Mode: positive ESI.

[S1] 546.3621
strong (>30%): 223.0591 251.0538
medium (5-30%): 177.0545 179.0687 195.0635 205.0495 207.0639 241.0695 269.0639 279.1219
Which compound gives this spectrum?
C28H52NO9+; most likely C28H48O9 as [M+NH4]+. No structure assigned. (p = 0.87). It comes off at 8.8 min.
Assigned peaks: 279.1219 = C15H19O5+; 269.0639 = C12H13O7+; 251.0538 = C12H11O6+; 241.0695 = C11H13O6+; 223.0591 = C11H11O5+; 207.0639 = C11H11O4+; 205.0495 = C11H9O4+; 177.0545 = C10H9O3+

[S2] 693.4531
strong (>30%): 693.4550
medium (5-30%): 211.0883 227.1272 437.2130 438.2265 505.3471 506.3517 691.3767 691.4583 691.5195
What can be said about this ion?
Tentative composition C37H66NaO10+. Another ion of the same compound would help confirm this. It comes off at 9.6 min.

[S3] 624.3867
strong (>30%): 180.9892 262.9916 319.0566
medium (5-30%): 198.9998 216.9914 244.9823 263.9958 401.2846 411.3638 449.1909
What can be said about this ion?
No confident formula. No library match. It comes off at 8.6 min.

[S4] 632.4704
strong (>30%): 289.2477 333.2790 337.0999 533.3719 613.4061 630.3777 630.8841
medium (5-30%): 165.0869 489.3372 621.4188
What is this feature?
No confident formula. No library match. It comes off at 8.3 min.

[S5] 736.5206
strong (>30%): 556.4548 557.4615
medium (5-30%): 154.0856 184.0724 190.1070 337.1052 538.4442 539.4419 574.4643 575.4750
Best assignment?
C38H74NO12+; most likely C38H73NO12 as [M+H]+. No structure assigned. (p = 0.79). It comes off at 8.7 min.
Candidates for C38H73NO12 [M+H]+, with the chance of each: CCCCCCCCCCCCCCCCCCCCCCC(O)C(=O)NC(COC1OC(CO)C(O)C(O)C1O)C(O)C(O)CCCC(=O)O (in silico) 13%; something else 87%
Assigned peaks: 574.4643 = C32H64NO7+ (loss of C6H10O5); 556.4548 = C32H62NO6+ (loss of C6H12O6); 539.4419 = C36H59O3+ (loss of C2H15NO9); 538.4442 = C32H60NO5+ (loss of C6H14O7); 190.1070 = C8H16NO4+; 184.0724 = C9H12O4+•; 154.0856 = C8H12NO2+

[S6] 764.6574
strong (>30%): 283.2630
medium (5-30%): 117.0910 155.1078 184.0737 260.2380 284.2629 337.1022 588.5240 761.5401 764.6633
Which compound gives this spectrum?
Tentative composition C43H90NO9+. A better scan would help confirm this. (p = 0.72). It comes off at 10.1 min.
Candidates for C43H86O9 [M+NH4]+, with the chance of each: CCCCCCCCCCCCCCCC(=O)OCCOCCOCCOCCOCCOCCOCCOCCCCCCCCCCCCC 34%; something else 66%
Assigned peaks: 764.6633 = C43H90NO9+ (precursor); 283.2630 = C18H35O2+; 117.0910 = C6H13O2+

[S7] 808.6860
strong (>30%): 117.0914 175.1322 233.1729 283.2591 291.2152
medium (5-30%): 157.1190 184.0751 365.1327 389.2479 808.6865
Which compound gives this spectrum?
Tentative composition C45H94NO10+. A better scan would help confirm this. It comes off at 10.0 min.

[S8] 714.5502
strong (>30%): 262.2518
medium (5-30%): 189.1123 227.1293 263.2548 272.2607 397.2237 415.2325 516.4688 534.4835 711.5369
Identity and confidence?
A weak lead: HexCer 34:2;O3, C40H75NO9, [M+H]+. A better scan would help confirm this. (p = 0.69). It comes off at 10.1 min.
Assigned peaks: 516.4688 = C38H60+•; 415.2325 = C21H35O8+; 262.2518 = C18H32N+; 227.1293 = C15H17NO+•; 189.1123 = C9H17O4+

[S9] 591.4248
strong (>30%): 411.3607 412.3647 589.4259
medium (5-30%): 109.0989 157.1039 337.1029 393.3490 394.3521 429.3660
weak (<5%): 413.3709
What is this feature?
Tentative composition C35H59O7+. A better scan would help confirm this. (p = 0.89). It comes off at 8.3 min.
Assigned peaks: 411.3607 = C29H47O+ (loss of C6H12O6); 393.3490 = C29H45+ (loss of C6H14O7)

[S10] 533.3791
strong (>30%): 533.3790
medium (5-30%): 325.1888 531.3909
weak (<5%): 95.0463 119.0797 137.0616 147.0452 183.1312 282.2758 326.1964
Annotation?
Tentative composition C30H54NaO6+. A better scan would help confirm this. It comes off at 10.0 min.

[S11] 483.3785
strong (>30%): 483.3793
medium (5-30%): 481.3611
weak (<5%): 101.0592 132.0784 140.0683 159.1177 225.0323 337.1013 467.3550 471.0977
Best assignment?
Tentative composition C30H52NaO3+. A better scan would help confirm this. It comes off at 8.9 min.

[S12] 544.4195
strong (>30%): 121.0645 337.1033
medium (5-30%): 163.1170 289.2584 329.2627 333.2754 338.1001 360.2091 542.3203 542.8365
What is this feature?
Tentative composition C30H58NO7+. A better scan would help confirm this. Much of the strong signal is not assigned to this ion. It comes off at 8.4 min.

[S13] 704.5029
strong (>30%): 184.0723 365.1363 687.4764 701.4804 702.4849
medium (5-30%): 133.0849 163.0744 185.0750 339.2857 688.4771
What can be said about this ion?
Precursor loses NH3 to 687.4764. No confident formula. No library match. It comes off at 8.8 min.

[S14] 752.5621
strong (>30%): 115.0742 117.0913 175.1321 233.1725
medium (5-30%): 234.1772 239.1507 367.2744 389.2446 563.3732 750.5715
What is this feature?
By mass alone: 117.0913 C6H13O2+. No confident formula. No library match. It comes off at 9.5 min.

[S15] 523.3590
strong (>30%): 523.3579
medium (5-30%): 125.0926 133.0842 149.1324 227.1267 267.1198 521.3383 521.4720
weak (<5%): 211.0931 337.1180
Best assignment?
Composition C28H52NaO7+; not identified further. A better scan would help confirm this. It comes off at 9.1 min.

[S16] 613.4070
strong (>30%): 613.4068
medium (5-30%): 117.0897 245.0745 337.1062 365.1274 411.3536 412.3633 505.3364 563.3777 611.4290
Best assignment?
Tentative composition C35H58NaO7+. A better scan would help confirm this. It comes off at 8.3 min.

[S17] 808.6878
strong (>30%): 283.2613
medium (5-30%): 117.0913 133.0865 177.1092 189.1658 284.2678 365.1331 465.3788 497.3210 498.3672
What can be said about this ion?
[M+NH4]+ of C45H90O10; a weak lead is CCCCCCCCCCCCCCCC(=O)OCCOCCOCCOCCOCCOCCOCCOCCOCCCCCCCCCCCCC or something close to it. A better scan would help confirm this. (p = 0.64). It comes off at 10.2 min.
Candidates for C45H90O10 [M+NH4]+, with the chance of each: CCCCCCCCCCCCCCCC(=O)OCCOCCOCCOCCOCCOCCOCCOCCOCCCCCCCCCCCCC 64%; something else 36%
Assigned peaks: 465.3788 = C25H53O7+; 283.2613 = C18H35O2+; 117.0913 = C6H13O2+

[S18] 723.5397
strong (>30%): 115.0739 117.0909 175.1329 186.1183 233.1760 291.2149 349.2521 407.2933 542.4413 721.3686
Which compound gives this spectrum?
By mass alone: 117.0909 C6H13O2+. No confident formula. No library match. It comes off at 9.2 min.

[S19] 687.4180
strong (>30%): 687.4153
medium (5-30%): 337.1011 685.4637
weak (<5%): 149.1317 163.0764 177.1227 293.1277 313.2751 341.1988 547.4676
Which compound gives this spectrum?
By mass alone: 149.1317 C11H17+. No confident formula. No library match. It comes off at 8.9 min.

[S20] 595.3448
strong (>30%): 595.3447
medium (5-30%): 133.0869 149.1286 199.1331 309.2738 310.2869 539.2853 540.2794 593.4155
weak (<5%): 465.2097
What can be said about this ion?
No confident formula. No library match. It comes off at 9.3 min.

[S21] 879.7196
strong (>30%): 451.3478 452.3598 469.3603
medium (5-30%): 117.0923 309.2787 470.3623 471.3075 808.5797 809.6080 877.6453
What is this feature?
Tentative composition C58H96NaO4+. A better scan would help confirm this. Much of the strong signal is not assigned to this ion. It comes off at 10.1 min.

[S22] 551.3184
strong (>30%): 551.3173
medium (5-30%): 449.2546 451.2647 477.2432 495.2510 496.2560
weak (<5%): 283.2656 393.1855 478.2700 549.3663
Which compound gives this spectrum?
Tentative composition C28H48NaO9+. Another ion of the same compound would help confirm this. It comes off at 8.7 min.

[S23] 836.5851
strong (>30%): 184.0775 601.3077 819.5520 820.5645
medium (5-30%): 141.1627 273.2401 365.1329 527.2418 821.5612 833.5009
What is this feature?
By mass alone: 141.1627 C10H21+. No confident formula. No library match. It comes off at 8.6 min.

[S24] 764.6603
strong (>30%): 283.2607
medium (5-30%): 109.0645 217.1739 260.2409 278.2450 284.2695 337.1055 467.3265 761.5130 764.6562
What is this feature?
Tentative composition C43H90NO9+. A better scan would help confirm this. It comes off at 10.1 min.

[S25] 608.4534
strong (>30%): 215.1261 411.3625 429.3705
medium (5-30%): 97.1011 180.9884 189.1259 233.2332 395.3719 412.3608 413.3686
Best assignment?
Tentative composition C35H62NO7+. A better scan would help confirm this. (p = 0.80). It comes off at 8.7 min.
Assigned peaks: 429.3705 = C29H49O2+ (loss of C6H13NO5); 411.3625 = C29H47O+ (loss of C6H15NO6); 215.1261 = C11H19O4+; 189.1259 = C13H17O+; 97.1011 = C7H13+

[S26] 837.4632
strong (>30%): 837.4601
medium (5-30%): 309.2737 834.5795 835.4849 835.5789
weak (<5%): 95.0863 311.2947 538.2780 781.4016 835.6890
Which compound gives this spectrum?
Precursor loses C4H8 to 781.4016. No confident formula. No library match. It comes off at 10.1 min.

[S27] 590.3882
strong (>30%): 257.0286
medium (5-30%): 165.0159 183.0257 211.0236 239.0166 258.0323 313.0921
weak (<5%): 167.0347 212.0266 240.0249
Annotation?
Tentative composition C30H56NO10+. (p = 0.69). It comes off at 9.2 min.
Assigned peaks: 313.0921 = C14H17O8+; 257.0286 = C10H9O8+; 211.0236 = C9H7O6+

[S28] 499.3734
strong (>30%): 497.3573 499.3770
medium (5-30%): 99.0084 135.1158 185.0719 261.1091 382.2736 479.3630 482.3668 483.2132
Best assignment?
Tentative composition C30H52NaO4+. A better scan would help confirm this. It comes off at 8.6 min.

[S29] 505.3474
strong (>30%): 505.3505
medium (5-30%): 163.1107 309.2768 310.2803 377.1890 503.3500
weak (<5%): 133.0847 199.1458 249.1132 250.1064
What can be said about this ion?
Tentative composition C28H50NaO6+. A better scan would help confirm this. It comes off at 9.4 min.

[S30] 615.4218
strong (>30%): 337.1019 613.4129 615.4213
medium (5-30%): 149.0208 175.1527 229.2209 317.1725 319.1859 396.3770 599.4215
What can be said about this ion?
Tentative composition C35H60NaO7+. It comes off at 9.1 min.

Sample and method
Source: Homo sapiens
Instrument: maXis
Study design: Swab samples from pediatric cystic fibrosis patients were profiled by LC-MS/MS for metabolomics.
Method: maXis LC-MS/MS
Clinical group: pediatric cystic fibrosis
Title: Pediatric CF samples
Repository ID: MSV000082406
